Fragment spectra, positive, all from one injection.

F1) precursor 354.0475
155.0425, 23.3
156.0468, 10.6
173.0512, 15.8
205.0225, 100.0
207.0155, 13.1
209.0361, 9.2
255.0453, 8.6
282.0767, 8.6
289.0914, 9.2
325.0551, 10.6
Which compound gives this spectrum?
Tentatively Famotidine sulfoxide, NC(N)=Nc1nc(CS(=O)CCC(N)=NS(N)(=O)=O)cs1 (C8H15N7O3S3, [M+H]+). Likely class: Azoles. Estimated probability 0.68. RT = 0.5 min.
Ranked candidates for C8H15N7O3S3 [M+H]+: 0.68 Famotidine sulfoxide, NC(N)=Nc1nc(CS(=O)CCC(N)=NS(N)(=O)=O)cs1 | 0.32 not listed

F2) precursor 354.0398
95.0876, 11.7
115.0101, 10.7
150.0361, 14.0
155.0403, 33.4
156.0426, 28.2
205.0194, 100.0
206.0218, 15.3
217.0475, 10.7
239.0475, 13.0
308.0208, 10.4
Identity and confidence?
Tentative formulas, best first: C13H12N3O7S+, score 0.09. RT = 0.6 min

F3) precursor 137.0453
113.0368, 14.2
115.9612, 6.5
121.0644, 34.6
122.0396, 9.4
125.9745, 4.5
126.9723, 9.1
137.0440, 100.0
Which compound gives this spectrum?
Ion formula probably C5H5N4O+. RT = 0.6 min

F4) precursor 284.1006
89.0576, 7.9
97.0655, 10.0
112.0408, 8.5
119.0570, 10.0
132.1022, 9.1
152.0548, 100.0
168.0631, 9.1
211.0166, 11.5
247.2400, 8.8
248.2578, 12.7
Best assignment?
Ion C10H14N5O5+, likely [M+H]+ of C10H13N5O5; structure open. A better scan would help confirm this. Estimated probability 0.77. RT = 0.6 min.
Ranked candidates for C10H13N5O5 [M+H]+: 0.31 Guanosine, Nc1nc2c(ncn2C2OC(CO)C(O)C2O)c(=O)[nH]1 | 0.69 not listed
Peaks: 97.0655 = C6H9O+ | 152.0548 = C4H10NO5+

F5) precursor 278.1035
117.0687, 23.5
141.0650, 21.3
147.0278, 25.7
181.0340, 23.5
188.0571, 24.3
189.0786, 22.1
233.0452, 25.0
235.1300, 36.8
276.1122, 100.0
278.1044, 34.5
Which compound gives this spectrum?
Neutral losses: C2H7N to 233.0452. Fragments with one fitting formula: 117.0687 C9H9+. RT = 2.0 min

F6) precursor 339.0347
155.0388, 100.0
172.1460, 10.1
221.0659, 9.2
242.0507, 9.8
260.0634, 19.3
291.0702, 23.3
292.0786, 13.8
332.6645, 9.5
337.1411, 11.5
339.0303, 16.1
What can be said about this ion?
Ion formula probably C8H15N6O3S3+. Estimated probability 0.67. RT = 2.0 min.
Ranked candidates for C8H14N6O3S3 [M+H]+: 0.43 NC(N)=Nc1nc(CSCCC(=O)NS(N)(=O)=O)cs1 | 0.57 not listed
Peaks: 155.0388 = C5H7N4S+ | 242.0507 = C8H12N5S2+ (loss of H3NO3S) | 260.0634 = C8H14N5OS2+ (loss of HNO2S) | 291.0702 = C8H15N6O2S2+ (loss of OS)

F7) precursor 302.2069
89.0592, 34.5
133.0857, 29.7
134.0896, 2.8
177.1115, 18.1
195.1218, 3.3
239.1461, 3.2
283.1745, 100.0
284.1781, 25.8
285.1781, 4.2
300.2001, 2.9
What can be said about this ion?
Reads as magnesium adduct ion (MgC16H31O2Na+). Estimated probability 0.53. RT = 2.3 min

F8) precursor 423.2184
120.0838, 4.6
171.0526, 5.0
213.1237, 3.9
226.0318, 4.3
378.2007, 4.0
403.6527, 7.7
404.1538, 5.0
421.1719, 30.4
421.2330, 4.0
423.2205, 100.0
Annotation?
No confident match or formula. RT = 2.6 min

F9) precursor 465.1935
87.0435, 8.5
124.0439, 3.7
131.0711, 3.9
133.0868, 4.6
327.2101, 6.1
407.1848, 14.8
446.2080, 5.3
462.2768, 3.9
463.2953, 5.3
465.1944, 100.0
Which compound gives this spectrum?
Ion formula probably C18H34NaO12+. A better scan would help confirm this. RT = 2.7 min

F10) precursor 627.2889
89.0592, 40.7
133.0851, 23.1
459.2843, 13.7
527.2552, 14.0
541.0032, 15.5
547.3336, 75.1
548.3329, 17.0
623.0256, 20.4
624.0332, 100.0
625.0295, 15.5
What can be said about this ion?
Fragments with one fitting formula: 89.0592 C4H9O2+. RT = 2.8 min

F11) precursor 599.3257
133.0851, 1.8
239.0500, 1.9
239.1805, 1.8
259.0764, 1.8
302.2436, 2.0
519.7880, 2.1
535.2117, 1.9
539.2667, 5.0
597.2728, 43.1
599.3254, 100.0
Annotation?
Ion formula probably C25H52NaO14+. Another ion of the same compound would help confirm this. RT = 3.0 min

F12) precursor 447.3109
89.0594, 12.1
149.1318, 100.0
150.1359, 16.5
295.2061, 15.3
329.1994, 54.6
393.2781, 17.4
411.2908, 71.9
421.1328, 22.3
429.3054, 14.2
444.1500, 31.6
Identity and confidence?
Ion formula probably C27H43O5+. Estimated probability 0.90. RT = 5.3 min.
Ranked candidates: 0.14 CC(CCC(=O)O)C1CCC2(C)C3C(=O)CC4C(C)(C)C(O)CCC4(C)C3C(=O)CC12C as [M+H]+ | 0.05 Ecdysone, CC(C(O)CCC(C)(C)O)C1CCC2(O)C3=CC(=O)C4CC(O)C(O)CC4(C)C3CCC12C as [M+H-H2O]+ | 0.81 not listed
Peaks: 149.1318 = C11H17+ | 393.2781 = C27H37O2+ (loss of 3 H2O) | 411.2908 = C27H39O3+ (loss of 2 H2O)

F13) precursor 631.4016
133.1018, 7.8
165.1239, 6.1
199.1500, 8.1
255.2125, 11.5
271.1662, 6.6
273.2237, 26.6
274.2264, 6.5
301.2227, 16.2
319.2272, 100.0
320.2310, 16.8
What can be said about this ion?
No confident match or formula. RT = 5.3 min

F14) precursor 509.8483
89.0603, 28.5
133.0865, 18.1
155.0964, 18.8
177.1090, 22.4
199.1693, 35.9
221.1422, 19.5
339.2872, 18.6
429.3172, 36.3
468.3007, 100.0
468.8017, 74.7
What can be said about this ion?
Fragments with one fitting formula: 89.0603 C4H9O2+. RT = 5.7 min

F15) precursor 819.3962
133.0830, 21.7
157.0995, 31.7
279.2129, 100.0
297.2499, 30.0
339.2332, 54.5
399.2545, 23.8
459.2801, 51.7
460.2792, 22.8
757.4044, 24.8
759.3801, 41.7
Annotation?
Ion formula probably C39H63O18+. A better scan would help confirm this. RT = 6.0 min

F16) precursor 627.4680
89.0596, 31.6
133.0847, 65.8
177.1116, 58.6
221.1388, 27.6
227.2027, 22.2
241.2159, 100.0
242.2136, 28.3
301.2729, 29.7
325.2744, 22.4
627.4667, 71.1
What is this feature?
Ion C32H67O11+, likely [M+H]+ of C32H66O11; structure open. Estimated probability 0.75. RT = 6.6 min.
Ranked candidates for C32H66O11 [M+H]+: 0.43 CCCCCCCCCCCCOCCOCCOCCOCCOCCOCCOCCOCCOCCOCCO | 0.04 CCCCCCOCCOCCOCCOCCOCCOCCOCCOCCOCCOCCOCCCCCC | 0.53 not listed
Peaks: 89.0596 = C4H9O2+ | 221.1388 = C10H21O5+ | 241.2159 = C15H29O2+ | 301.2729 = C18H37O3+ | 325.2744 = C20H37O3+ | 627.4667 = C32H67O11+ (precursor)

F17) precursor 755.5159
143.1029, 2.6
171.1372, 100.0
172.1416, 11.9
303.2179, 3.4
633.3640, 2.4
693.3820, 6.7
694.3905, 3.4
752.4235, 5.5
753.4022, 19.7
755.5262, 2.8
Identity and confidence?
Tentatively CCCCCCCC(=O)OCCOCCOCCOCCOCCOCCOCCOCCOCCOCCOCCOC(=O)CCCCCCC or a related isomer (C38H74O14, [M+H]+). Estimated probability 0.51. RT = 7.0 min.
Ranked candidates for C38H74O14 [M+H]+: 0.26 CCCCC(CC)C(=O)OCCOCCOCCOCCOCCOCCOCCOCCOCCOCCOCCOC(=O)C(CC)CCCC | 0.26 CCCCCCCC(=O)OCCOCCOCCOCCOCCOCCOCCOCCOCCOCCOCCOC(=O)CCCCCCC | 0.06 CCCCCCCC(=O)OCCOCCOCCOCCOCCOCCOCCOCCOCCOCCOCCOC(=O)C(CC)CCCC | 0.04 CC(C)CCCCC(=O)OCCOCCOCCOCCOCCOCCOCCOCCOCCOCCOCCOC(=O)CCCCC(C)C | 0.38 not listed
Peaks: 171.1372 = C10H19O2+

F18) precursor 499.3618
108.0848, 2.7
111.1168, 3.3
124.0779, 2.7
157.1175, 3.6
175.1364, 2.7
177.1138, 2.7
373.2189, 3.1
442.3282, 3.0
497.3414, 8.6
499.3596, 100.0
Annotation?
The ion is C26H52NaO7+. Another ion of the same compound would help confirm this. RT = 7.5 min

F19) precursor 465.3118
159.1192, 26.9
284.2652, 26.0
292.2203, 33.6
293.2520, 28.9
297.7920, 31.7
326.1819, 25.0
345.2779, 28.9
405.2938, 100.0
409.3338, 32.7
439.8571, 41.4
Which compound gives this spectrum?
Not annotated. RT = 7.7 min

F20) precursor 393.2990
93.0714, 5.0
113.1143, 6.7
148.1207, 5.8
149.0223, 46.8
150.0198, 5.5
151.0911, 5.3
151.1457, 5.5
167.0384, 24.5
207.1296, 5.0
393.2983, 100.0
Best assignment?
Ion formula probably C24H41O4+. A better scan would help confirm this. RT = 8.3 min

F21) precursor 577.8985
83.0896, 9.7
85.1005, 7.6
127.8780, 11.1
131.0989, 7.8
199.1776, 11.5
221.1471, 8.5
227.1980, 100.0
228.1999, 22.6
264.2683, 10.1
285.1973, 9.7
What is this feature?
Fragments with one fitting formula: 85.1005 C6H13+. RT = 8.6 min

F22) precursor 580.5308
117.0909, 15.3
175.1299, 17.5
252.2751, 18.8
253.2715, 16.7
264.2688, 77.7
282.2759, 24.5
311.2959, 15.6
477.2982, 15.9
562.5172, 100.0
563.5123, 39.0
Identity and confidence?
Ion C36H70NO4+, likely [M+H]+ of C36H69NO4; structure open. RT = 8.9 min

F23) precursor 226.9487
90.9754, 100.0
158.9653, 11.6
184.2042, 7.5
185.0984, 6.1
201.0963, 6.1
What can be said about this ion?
Reads as inorganic or metal-containing ion. A better scan would help confirm this. Estimated probability 0.78. RT = 10.4 min

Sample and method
Organism: Homo sapiens
MS platform: maXis impact HD
Method: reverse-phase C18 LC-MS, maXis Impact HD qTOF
Extract: 90% ethanol-water
Material: stool (fecal swab)
Title: American Gut Phase 1 - Metabolomics
Tags: human, stool, fecal, metabolome
Accession: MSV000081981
